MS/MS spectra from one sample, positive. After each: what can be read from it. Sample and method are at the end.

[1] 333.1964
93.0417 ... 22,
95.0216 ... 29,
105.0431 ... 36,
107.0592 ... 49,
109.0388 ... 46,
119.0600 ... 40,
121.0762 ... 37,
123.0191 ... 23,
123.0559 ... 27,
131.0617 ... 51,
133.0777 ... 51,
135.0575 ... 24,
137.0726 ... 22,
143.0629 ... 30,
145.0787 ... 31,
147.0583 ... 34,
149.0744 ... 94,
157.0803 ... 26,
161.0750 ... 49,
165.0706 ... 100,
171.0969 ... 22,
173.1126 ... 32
Fragments with one fitting formula: 123.0191 C5H3N2O2+, 119.0600 C7H7N2+. Retention time: 262 s.

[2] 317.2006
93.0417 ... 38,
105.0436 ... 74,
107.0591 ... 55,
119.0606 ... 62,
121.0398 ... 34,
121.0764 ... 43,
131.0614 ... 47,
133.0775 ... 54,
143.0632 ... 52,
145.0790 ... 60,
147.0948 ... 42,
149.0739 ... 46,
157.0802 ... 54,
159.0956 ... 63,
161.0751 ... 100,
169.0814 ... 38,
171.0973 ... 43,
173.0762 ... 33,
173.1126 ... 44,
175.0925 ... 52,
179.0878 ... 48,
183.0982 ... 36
Fragments with one fitting formula: 119.0606 C7H7N2+. Retention time: 262 s.

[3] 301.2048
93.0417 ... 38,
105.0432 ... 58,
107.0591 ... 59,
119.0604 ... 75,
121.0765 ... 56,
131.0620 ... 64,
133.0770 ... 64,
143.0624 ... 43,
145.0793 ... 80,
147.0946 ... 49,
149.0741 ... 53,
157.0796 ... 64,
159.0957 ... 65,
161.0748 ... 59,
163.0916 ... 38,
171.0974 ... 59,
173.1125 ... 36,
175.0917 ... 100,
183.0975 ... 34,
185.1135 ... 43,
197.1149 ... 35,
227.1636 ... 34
Not annotated. Retention time: 262 s.

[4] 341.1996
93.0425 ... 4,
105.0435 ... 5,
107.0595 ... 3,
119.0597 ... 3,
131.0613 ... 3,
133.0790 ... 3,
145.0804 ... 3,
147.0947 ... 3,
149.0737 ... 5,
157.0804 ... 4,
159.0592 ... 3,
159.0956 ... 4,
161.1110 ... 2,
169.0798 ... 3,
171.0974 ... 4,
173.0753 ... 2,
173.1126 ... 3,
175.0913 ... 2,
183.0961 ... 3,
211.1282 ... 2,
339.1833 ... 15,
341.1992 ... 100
No annotation. Retention time: 263 s.

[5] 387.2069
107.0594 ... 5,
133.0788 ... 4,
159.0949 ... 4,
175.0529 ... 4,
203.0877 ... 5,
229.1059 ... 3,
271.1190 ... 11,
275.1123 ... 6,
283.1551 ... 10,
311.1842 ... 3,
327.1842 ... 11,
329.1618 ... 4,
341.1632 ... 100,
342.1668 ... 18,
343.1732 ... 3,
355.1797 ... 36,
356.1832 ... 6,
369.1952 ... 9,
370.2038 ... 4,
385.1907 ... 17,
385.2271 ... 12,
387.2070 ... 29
Losses from the precursor: CH4O to 355.1797, C2H6O to 341.1632, C2H4O2 to 327.1842. Candidate ion formulas, none certain: C17H31N4O4S+ (59% of fragment height). The first would be C17H30N4O4S as [M+H]+. Assuming C17H31N4O4S+: assigned ions: 369.1952 C17H29N4O3S+, 355.1797 C16H27N4O3S+, 341.1632 C15H25N4O3S+, 327.1842 C15H27N4O2S+, 283.1551 C16H19N4O+, 107.0594 C6H7N2+. Retention time: 263 s.

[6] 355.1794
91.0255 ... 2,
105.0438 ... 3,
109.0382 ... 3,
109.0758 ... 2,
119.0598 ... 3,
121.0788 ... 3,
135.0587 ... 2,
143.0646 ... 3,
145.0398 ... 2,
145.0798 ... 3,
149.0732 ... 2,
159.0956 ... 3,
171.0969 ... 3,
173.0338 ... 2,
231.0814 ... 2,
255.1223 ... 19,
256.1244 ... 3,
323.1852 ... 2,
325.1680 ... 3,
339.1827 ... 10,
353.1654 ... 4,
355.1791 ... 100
Losses from the precursor: CH2O to 325.1680. Fragments with one fitting formula: 119.0598 C7H7N2+, 109.0758 C6H9N2+. Retention time: 267 s.

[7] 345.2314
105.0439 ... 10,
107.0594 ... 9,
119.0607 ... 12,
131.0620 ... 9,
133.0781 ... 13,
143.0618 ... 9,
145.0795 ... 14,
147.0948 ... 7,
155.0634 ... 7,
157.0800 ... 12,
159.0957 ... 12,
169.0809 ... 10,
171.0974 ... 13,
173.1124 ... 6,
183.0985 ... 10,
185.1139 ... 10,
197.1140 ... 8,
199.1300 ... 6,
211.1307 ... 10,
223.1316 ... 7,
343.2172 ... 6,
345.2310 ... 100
Fragments with one fitting formula: 119.0607 C7H7N2+. Retention time: 267 s.

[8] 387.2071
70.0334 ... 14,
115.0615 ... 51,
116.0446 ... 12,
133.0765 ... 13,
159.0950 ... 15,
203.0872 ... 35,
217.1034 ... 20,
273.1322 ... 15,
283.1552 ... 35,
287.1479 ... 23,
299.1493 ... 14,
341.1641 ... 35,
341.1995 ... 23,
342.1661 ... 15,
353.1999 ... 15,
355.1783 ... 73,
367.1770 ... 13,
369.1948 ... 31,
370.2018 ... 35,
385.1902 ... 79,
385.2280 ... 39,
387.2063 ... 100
Losses from the precursor: H2O to 369.1948, C2H6O to 341.1641. Retention time: 268 s.

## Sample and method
Organism: Sarcophyton glaucum
Instrument: maXis
Extract: dichloromethane-methanol (1:1)
Material: soft coral, dried
Method: C18 reverse phase, ESI positive, maXis
Setting: marine, 5-30 m depth
Study: Indonesian Marine Soft Coral in Sabang Island 2020
Keywords: Diterpenoid, Cembrane, Sabang Island
